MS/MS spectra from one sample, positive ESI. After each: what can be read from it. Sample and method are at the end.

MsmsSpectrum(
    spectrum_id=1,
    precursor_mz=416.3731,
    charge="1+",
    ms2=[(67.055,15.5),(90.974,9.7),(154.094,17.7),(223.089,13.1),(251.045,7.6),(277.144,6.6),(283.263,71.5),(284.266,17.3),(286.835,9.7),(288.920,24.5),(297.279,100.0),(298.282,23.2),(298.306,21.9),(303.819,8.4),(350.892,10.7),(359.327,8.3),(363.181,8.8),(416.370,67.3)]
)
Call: Fragments with one fitting formula: 67.055 C5H7+. Tentative formulas, best first: C24H50NO4+, score 0.22. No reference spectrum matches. It comes off at 19.2 min.

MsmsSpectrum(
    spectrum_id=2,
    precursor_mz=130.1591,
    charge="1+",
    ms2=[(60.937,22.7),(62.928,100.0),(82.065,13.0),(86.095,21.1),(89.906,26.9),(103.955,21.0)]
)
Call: Ion formula probably C8H20N+. This scan alone may not settle the call. Much of the strong signal is not assigned to this ion. It comes off at 19.2 min.

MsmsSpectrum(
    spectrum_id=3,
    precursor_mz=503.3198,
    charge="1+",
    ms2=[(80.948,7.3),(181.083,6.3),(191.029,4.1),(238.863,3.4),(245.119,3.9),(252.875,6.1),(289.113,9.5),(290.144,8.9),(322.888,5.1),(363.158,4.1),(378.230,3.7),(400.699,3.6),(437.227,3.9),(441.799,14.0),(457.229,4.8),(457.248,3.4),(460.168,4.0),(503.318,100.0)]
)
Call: Ion formula probably C24H48NaO9+. Another ion of the same compound would help confirm this. It comes off at 19.2 min.

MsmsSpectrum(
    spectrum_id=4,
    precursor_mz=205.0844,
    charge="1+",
    ms2=[(65.036,6.0),(66.040,7.6),(87.042,4.5),(93.035,8.6),(121.009,6.6),(121.030,15.3),(149.024,100.0,"C8H5O3+ (loss of C4H8)"),(149.087,6.0),(150.026,4.8),(165.111,4.9),(175.966,22.7)]
)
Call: Tentatively Monobutyl phthalate, CCCCOC(=O)c1ccccc1C(=O)O (C12H14O4, [M+H-H2O]+). Likely class: Benzene and substituted derivatives. This scan alone may not settle the call. Estimated probability 0.69. It comes off at 19.3 min.
Ranked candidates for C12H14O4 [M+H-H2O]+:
  Monobutyl phthalate, CCCCOC(=O)c1ccccc1C(=O)O 0.69
  something else 0.31

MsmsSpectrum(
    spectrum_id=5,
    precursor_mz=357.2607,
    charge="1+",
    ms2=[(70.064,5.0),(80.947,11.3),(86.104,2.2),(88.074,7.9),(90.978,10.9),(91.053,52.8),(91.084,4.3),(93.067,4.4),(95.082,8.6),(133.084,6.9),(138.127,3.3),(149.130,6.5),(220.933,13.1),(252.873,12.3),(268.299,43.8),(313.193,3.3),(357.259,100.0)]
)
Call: Fragments with one fitting formula: 138.127 C9H16N+, 91.053 C7H7+. Often a marker: 91.053 (benzyl or tropylium); isomers are possible. No confident formula. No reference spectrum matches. It comes off at 19.3 min.

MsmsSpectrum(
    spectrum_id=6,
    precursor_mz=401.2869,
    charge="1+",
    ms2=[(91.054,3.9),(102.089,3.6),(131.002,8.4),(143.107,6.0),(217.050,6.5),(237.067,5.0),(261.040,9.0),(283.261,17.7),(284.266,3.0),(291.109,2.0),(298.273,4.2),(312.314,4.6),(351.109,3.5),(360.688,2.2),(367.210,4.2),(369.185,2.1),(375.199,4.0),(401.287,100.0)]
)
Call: Ion formula probably C20H42NaO6+. Another ion of the same compound would help confirm this. It comes off at 19.3 min.

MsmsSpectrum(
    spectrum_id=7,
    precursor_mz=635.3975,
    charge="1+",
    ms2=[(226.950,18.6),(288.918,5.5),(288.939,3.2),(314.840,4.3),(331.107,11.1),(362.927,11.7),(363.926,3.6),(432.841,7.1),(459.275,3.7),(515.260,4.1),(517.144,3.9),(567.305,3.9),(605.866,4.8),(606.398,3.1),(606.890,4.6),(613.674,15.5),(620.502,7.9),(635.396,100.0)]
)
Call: Ion formula probably C30H60NaO12+. Another ion of the same compound would help confirm this. It comes off at 19.3 min.

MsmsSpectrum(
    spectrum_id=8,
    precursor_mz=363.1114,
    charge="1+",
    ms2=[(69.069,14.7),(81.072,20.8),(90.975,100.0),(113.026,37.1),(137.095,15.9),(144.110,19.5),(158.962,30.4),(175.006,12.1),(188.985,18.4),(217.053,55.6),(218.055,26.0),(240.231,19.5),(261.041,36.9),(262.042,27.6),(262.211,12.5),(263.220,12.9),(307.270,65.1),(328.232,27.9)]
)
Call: Precursor loses C6H10O4 to 217.053. No confident formula. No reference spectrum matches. It comes off at 19.4 min.

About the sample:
Sample origin: Homo sapiens
Acquired on: 6540 Q-TOF LC/MS
Sample metadata: time: 16 h; material: MAIT cells (CD161+ TCR Va7.2+), intracellular extract; treatment: unstimulated control
Dataset: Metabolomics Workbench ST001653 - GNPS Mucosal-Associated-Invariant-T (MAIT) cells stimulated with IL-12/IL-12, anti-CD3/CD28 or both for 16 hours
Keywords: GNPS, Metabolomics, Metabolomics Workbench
